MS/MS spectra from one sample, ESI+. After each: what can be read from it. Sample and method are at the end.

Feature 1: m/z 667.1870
273.0758 <100> "C15H13O5+"; 153.0179 <34> "C7H5O4+"; 171.0283 <27> "C7H7O5+"; 85.0278 <11> "C4H5O2+"; 127.0386 <10> "C6H7O3+"; 195.0283 <8> "C9H7O5+"; 219.0294 <5>; 261.0393 <5> "C13H9O6+"; 147.0441 <4>; 297.0761 <4>; 109.0284 <3>; 105.0178 <3>; 263.0564 <3>; 216.1592 <3>; 339.0894 <3>; 245.0448 <3>; 159.0288 <2>; 408.7672 <2>; 189.0397 <2>; 301.8938 <2>
Assignment: Tentatively 6''-O-Malonylnaringin, CC1OC(OC2C(Oc3cc(O)c4c(c3)OC(c3ccc(O)cc3)CC4=O)OC(COC(=O)CC(=O)O)C(O)C2O)C(O)C(O)C1O or a related isomer (C30H34O17, [M+H]+). Class: Flavonoids. (p = 0.54). RT 596 s.
Possible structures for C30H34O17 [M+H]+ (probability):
  6''-O-Malonylnaringin, CC1OC(OC2C(Oc3cc(O)c4c(c3)OC(c3ccc(O)cc3)CC4=O)OC(COC(=O)CC(=O)O)C(O)C2O)C(O)C(O)C1O (54%)
  something else (46%)

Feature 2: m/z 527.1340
255.0649 <100> "C15H11O4+"; 281.0807 <79> "C17H13O4+"; 384.0991 <35> "C24H16O5+•"; 271.0599 <14> "C15H11O5+"; 383.0911 <13> "C24H15O5+"; 509.1220 <9> "C30H21O8+"; 389.1024 <6>; 401.1004 <4> "C24H17O6+"; 121.0280 <4>; 255.0969 <3>; 255.0338 <2>; 374.0790 <2>
Assignment: Likely formula C30H22O9 ([M+H]+, ion C30H23O9+). (p = 0.73). RT 597 s.

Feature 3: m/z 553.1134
504.0836 <100> "C30H16O8+•"; 505.0916 <60> "C30H17O8+"; 535.1021 <43> "C31H19O9+"; 433.0916 <19> "C24H17O8+"; 399.0495 <19>; 476.0887 <19> "C29H16O7+•"; 507.1071 <14> "C30H19O8+"; 464.0890 <12>; 405.0974 <11>; 503.0757 <9>; 121.0279 <8> "C7H5O2+"; 436.0927 <7>; 415.0807 <6> "C24H15O7+"; 401.0653 <5> "C23H13O7+"; 520.0788 <5>; 414.0737 <4>; 479.1100 <3>; 413.0650 <3>; 337.0693 <2>; 400.0561 <2>; 137.0591 <2>; 191.1426 <2>; 448.0875 <2>
Assignment: Likely formula C31H20O10 ([M+H]+, ion C31H21O10+). Class: Anthracenes. (p = 0.90). RT 597 s.

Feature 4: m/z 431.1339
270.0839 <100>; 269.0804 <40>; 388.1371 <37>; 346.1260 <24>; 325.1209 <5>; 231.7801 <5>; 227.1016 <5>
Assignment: Tentative composition C22H23O9+. This scan alone may not settle the call. Some main peaks are unassigned, so the spectrum may be mixed. RT 599 s.

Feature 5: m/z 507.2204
203.0521 <100> "C6H12NaO6+"; 327.1574 <11>; 229.9073 <5>; 195.1297 <5>; 363.9409 <5>
Assignment: Tentative composition C24H36NaO10+. (p = 0.89). RT 599 s.

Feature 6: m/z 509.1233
255.0648 <100> "C15H11O4+"; 384.0991 <57> "C24H16O5+•"; 383.0909 <26> "C24H15O5+"; 509.1248 <23> "precursor"; 271.0605 <11>; 389.1072 <6>; 116.0235 <6>; 217.9532 <5>; 92.0214 <5>; 188.1396 <4>
Assignment: Tentative composition C30H21O8+. Another ion of the same compound would help confirm this. (p = 0.79). RT 600 s.

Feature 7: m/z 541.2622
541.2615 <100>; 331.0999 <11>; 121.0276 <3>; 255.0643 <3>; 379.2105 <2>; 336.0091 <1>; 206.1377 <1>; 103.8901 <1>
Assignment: Tentative composition C25H42NaO11+. This scan alone may not settle the call. RT 601 s.

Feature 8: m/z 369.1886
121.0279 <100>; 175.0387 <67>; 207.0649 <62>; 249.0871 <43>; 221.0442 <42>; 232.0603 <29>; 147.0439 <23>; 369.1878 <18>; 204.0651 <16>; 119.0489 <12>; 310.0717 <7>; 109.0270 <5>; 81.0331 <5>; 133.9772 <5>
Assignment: Small ions: 81.0331 C5H5O+. Formula: undetermined. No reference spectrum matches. RT 603 s.

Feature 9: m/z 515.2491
191.1429 <100> "C13H19O+"; 133.1008 <74> "C10H13+"; 137.0957 <42> "C9H13O+"; 127.0385 <18> "C6H7O3+"; 107.0851 <14> "C8H11+"; 209.1536 <14> "C13H21O2+"; 173.1325 <13> "C13H17+"; 149.1325 <12> "C11H17+"; 103.0385 <12> "C4H7O3+"; 177.0547 <11> "C10H9O3+"; 151.1116 <9> "C10H15O+"; 145.0496 <8> "C6H9O4+"; 121.1013 <6> "C9H13+"; 135.0806 <6> "C9H11O+"; 389.1079 <6>; 471.2241 <5>; 441.2126 <5>; 163.1484 <5> "C12H19+"; 109.0282 <5> "C6H5O2+"; 85.0283 <4>; 165.1272 <4>; 417.2415 <4>; 107.0489 <3>; 386.6628 <3>; 149.0961 <3>; 125.0950 <3>; 321.3406 <3>; 124.0436 <3>; 95.0850 <3>
Assignment: Likely formula C25H38O11 ([M+H]+, ion C25H39O11+). (p = 0.85). RT 604 s.
Possible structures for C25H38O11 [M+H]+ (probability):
  CC1=CC(=O)CC(C)(C)C1C=CC(C)OC1OC(COC(=O)CC(C)(O)CC(=O)O)C(O)C(O)C1O (in silico) (9%)
  CC1=CC(=O)CC(C)(C)C1C=CC(C)OC1OC(CO)C(O)C(OC(=O)CC(C)(O)CC(=O)O)C1O (in silico) (7%)
  something else (84%)

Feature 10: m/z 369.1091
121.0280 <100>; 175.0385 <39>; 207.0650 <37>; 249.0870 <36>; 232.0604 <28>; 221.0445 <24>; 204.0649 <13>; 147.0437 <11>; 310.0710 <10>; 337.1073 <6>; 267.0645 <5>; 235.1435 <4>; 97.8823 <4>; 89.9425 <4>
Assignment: Candidate ion formulas, none certain: C14H22N2NaO6S+ (89% of fragment height). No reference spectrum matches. RT 604 s.

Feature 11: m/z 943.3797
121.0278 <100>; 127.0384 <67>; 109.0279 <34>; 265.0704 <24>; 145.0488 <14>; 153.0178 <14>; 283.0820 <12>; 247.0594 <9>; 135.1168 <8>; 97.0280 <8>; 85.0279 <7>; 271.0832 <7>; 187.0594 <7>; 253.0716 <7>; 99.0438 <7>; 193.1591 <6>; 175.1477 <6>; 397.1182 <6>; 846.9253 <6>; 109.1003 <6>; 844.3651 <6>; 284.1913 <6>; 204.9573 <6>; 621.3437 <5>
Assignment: Small ions: 145.0488 C6H9O4+, 135.1168 C10H15+, 127.0384 C6H7O3+, 109.0279 C6H5O2+, 99.0438 C5H7O2+, 97.0280 C5H5O2+, 85.0279 C4H5O2+. Formula: undetermined. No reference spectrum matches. RT 605 s.

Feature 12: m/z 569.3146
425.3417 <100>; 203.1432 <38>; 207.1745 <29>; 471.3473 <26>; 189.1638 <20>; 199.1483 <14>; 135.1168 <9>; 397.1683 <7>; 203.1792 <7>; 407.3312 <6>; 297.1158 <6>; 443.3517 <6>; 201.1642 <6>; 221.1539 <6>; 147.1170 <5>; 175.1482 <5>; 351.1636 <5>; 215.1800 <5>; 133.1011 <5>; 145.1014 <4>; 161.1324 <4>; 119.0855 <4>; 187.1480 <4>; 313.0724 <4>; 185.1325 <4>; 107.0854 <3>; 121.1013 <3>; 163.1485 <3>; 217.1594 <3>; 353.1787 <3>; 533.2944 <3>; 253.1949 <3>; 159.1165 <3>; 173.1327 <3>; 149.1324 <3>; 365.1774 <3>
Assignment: Likely formula C30H48O8S ([M+H]+, ion C30H49O8S+). RT 605 s.

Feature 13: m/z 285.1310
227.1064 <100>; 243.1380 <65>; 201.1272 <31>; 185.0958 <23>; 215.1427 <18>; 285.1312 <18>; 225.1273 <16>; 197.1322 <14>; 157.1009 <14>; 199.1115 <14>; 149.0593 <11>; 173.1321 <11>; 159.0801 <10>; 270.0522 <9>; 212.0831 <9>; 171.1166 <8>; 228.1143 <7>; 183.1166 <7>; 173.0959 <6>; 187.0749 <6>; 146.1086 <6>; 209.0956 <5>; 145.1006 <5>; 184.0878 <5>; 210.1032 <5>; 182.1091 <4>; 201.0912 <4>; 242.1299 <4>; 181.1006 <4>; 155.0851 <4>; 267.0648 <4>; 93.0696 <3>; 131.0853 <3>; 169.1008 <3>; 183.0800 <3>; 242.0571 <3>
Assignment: Probably not a sample metabolite as such: calcium adduct ion, CaC12H25N2OS+. (p = 0.54). RT 606 s.

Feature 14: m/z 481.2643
195.1740 <100> "C13H23O+"; 177.1635 <99> "C13H21+"; 269.2110 <38> "C16H29O3+"; 121.1007 <19> "C9H13+"; 97.1008 <16> "C7H13+"; 135.1162 <16> "C10H15+"; 111.1165 <12> "C8H15+"; 81.0695 <11> "C6H9+"; 95.0850 <11> "C7H11+"; 213.1843 <10> "C13H25O2+"; 83.0851 <9> "C6H11+"; 107.0848 <8> "C8H11+"; 287.2219 <6>; 141.0180 <6> "C6H5O4+"; 125.0958 <5> "C8H13O+"; 195.1537 <5>; 93.0698 <4> "C7H9+"; 111.0799 <4>; 109.1010 <4>; 149.1315 <3>; 123.1165 <3>; 174.1111 <2>; 115.0461 <2>; 108.8490 <2>
Assignment: Likely formula C22H40O11 ([M+H]+, ion C22H41O11+). Class: Fatty Acyls. (p = 0.88). RT 606 s.

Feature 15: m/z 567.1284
539.1327 <100> "C31H23O9+"; 447.1067 <82> "C25H19O8+"; 418.1040 <50> "C24H18O7+•"; 419.1118 <45> "C24H19O7+"; 567.1274 <40> "precursor"; 415.0807 <39> "C24H15O7+"; 121.0279 <28> "C7H5O2+"; 326.0779 <24> "C18H14O6+•"; 446.0989 <19> "C25H18O8+•"; 431.0757 <16> "C24H15O8+"; 423.3257 <10>; 403.0799 <8> "C23H15O7+"; 432.0828 <8>; 331.0812 <8>; 203.1426 <7>; 387.0855 <7> "C23H15O6+"; 282.0880 <6>; 325.0697 <6> "C18H13O6+"; 429.0962 <5> "C25H17O7+"; 467.1492 <5>; 375.0853 <5> "C22H15O6+"; 199.1476 <4>; 175.1469 <3>; 312.0624 <3>; 311.0547 <3>; 299.0916 <3>; 205.1584 <3>; 469.3293 <3>; 189.1636 <3>; 273.1147 <3>; 418.1682 <2>; 327.0876 <2>; 441.3366 <2>; 507.1101 <2>; 173.1324 <2>; 511.1358 <2>
Assignment: Likely formula C32H22O10 ([M+H]+, ion C32H23O10+). (p = 0.75). RT 607 s.

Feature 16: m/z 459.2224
135.1164 <100> "C10H15+"; 193.1584 <69> "C13H21O+"; 175.1479 <68> "C13H19+"; 109.1007 <59> "C8H13+"; 119.0851 <25> "C9H11+"; 133.1008 <18> "C10H13+"; 211.1691 <16> "C13H23O2+"; 137.0957 <15> "C9H13O+"; 151.1478 <15> "C11H19+"; 95.0851 <13> "C7H11+"; 123.0800 <9> "C8H11O+"; 149.1322 <9> "C11H17+"; 121.1007 <9> "C9H13+"; 107.0851 <9> "C8H11+"; 151.1115 <7> "C10H15O+"; 123.1165 <6> "C9H15+"; 165.1635 <6> "C12H21+"; 127.0387 <5> "C6H7O3+"; 153.1270 <4> "C10H17O+"; 81.0695 <4>; 109.0644 <4>; 85.0281 <4>; 83.0488 <3>; 105.0695 <3>; 139.1113 <3>; 99.0801 <2>; 93.0695 <2>
Assignment: Tentatively CC1=CC(=O)CC(C)(C)C1CCC(C)OC1OC(COC(=O)CC(=O)O)C(O)C(O)C1O or a related isomer (C22H34O10, [M+H]+). Class: Fatty Acyls. (p = 0.69). RT 607 s.
Possible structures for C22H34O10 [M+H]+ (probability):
  CC1=CC(=O)CC(C)(C)C1CCC(C)OC1OC(COC(=O)CC(=O)O)C(O)C(O)C1O (69%)
  something else (31%)

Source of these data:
Sample origin: Sorghum bicolor
Acquired on: Orbitrap Fusion
Study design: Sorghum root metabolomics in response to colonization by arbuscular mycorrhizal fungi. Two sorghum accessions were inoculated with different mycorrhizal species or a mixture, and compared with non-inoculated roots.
Material: root
Method: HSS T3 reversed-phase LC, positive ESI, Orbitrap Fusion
Strain: accession PI56
Study: Sorghum Root Metabolomics
Tags: Sorghum, root, plant
